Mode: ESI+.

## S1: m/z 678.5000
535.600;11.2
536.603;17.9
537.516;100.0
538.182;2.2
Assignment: Reads as inorganic or metal-containing ion. Estimated probability 0.80. Elutes at 1084 s.

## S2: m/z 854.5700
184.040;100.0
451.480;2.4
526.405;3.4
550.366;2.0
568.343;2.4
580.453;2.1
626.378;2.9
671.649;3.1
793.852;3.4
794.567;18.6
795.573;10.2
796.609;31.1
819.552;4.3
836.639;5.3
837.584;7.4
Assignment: Probably PC 42:10, C50H80NO8P, as [M+H]+. Estimated probability 0.76. Elutes at 993 s.

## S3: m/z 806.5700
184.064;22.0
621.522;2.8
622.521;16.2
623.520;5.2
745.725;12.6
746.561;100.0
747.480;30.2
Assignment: Ion formula probably C46H81NO8P+. Elutes at 1058 s.

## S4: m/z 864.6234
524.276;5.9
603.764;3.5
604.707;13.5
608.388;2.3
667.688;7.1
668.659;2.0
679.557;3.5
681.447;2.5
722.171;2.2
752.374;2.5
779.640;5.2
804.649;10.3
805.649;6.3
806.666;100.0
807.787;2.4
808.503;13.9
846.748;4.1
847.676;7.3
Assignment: Ion formula probably C46H90NO11S+. This scan alone may not settle the call. Some main peaks are unassigned, so the spectrum may be mixed. Elutes at 1039 s.

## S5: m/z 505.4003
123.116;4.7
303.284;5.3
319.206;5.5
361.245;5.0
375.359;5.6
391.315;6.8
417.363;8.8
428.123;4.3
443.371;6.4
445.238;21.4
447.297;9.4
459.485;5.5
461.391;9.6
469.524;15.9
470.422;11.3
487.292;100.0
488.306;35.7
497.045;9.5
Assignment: Ion formula probably C30H53N2O4+. This scan alone may not settle the call. Some main peaks are unassigned, so the spectrum may be mixed. Elutes at 943 s.

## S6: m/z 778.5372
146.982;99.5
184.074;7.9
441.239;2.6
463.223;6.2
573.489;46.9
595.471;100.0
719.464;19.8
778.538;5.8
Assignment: Ion formula probably C42H78NNaO8P+. Class: Glycerophospholipids. Estimated probability 0.51. Elutes at 1058 s.

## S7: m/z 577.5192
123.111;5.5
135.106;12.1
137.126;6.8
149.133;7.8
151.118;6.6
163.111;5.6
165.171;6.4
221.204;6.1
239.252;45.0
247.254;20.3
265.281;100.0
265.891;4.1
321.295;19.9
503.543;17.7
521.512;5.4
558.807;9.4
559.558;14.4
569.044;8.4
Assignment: Ion formula probably C37H69O4+. Elutes at 1005 s.

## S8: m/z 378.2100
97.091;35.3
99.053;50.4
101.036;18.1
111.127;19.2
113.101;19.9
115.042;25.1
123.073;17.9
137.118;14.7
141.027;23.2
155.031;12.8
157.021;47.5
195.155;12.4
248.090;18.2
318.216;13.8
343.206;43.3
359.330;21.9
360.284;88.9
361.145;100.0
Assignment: Ion formula probably C17H32NO8+. This scan alone may not settle the call. Some main peaks are unassigned, so the spectrum may be mixed. Elutes at 969 s.

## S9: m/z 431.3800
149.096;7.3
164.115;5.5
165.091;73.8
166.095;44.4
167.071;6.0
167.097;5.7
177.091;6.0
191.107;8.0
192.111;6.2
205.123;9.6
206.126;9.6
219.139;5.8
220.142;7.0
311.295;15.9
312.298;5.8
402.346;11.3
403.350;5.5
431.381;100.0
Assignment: Small ions: 149.096 C10H13O+. Elutes at 956 s.

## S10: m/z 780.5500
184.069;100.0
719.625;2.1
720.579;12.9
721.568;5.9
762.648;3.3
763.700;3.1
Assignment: Ion formula probably C44H79NO8P+. This scan alone may not settle the call. Elutes at 994 s.

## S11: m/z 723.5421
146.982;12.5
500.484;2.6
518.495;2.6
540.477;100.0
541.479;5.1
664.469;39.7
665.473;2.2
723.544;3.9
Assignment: A weak lead: SM 34:2;O2, C39H77N2O6P, [M+Na]+. Estimated probability 0.54. Elutes at 976 s.

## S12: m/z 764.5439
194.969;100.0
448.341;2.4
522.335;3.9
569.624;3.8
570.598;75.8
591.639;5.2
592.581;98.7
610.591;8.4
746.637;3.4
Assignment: Ion formula probably C40H79NO10P+. Elutes at 969 s.

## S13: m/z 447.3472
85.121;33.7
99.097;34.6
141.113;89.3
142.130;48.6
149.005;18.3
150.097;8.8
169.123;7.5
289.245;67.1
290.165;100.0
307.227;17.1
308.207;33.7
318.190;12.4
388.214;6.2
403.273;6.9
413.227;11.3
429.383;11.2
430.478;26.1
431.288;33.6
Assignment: Ion formula probably C28H47O4+. This scan alone may not settle the call. Some main peaks are unassigned, so the spectrum may be mixed. Elutes at 966 s.

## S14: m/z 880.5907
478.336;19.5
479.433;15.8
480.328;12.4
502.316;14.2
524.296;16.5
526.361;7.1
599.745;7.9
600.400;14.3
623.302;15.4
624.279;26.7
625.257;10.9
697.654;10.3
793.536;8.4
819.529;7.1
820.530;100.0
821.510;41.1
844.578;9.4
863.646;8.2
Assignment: Ion formula probably C45H87NO13P+. This scan alone may not settle the call. Elutes at 1044 s.

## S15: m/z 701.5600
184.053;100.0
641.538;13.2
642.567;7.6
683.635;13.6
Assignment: Ion formula probably C39H78N2O6P+. This scan alone may not settle the call. Elutes at 1007 s.

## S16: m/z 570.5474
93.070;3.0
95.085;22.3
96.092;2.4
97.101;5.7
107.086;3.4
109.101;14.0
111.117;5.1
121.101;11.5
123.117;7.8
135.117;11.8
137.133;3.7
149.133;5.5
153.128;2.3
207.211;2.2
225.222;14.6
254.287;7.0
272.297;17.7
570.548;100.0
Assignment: Small ions: 135.117 C10H15+, 109.101 C8H13+, 95.085 C7H11+. Elutes at 963 s.

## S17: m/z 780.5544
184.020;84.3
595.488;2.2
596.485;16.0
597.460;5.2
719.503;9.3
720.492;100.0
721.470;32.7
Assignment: Ion formula probably C44H79NO8P+. Elutes at 1023 s.

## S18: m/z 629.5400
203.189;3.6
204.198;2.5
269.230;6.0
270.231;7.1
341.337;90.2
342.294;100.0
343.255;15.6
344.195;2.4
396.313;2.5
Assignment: Ion formula probably C41H71O4+. What was isolated is the M+2 isotope of that ion. Elutes at 1028 s.

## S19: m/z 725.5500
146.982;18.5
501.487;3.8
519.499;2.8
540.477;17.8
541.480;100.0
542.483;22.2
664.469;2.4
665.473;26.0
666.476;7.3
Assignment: A weak lead: SM 34:2;O2, C39H77N2O6P, [M+Na]+. What was isolated is the M+2 isotope of that ion. Estimated probability 0.53. Elutes at 983 s.

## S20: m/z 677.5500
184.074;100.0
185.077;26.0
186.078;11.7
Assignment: Ion formula probably C37H76N2O6P+. What was isolated is the M+2 isotope of that ion. Estimated probability 0.58. Elutes at 954 s.

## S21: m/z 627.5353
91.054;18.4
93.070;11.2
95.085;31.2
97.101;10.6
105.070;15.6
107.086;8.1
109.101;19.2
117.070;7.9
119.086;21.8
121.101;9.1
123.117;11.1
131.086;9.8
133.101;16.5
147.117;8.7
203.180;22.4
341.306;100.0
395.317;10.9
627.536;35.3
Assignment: Ion formula probably C41H71O4+. Elutes at 1033 s.

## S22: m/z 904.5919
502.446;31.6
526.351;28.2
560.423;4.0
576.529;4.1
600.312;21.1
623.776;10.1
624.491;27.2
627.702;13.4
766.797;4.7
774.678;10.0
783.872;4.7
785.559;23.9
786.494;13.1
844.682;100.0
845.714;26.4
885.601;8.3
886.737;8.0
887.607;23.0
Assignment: Ion formula probably C47H87NO13P+. Elutes at 1034 s.

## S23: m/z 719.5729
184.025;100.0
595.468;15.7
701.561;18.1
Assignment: A weak lead: SM 34:1;O3, C39H79N2O7P, [M+H]+. This scan alone may not settle the call. Estimated probability 0.51. Elutes at 1047 s.

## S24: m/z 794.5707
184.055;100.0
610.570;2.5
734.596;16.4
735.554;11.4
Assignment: Ion formula probably C45H81NO8P+. This scan alone may not settle the call. Some main peaks are unassigned, so the spectrum may be mixed. Elutes at 1083 s.

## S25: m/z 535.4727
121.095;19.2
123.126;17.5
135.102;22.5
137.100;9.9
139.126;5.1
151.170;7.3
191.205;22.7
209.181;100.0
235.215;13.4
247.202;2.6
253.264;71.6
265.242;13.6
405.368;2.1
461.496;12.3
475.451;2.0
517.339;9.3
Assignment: Composition C34H63O4+; not identified further. This scan alone may not settle the call. Elutes at 1081 s.

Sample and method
Organism: Homo sapiens
MS platform: LTQ Velos ETD
Study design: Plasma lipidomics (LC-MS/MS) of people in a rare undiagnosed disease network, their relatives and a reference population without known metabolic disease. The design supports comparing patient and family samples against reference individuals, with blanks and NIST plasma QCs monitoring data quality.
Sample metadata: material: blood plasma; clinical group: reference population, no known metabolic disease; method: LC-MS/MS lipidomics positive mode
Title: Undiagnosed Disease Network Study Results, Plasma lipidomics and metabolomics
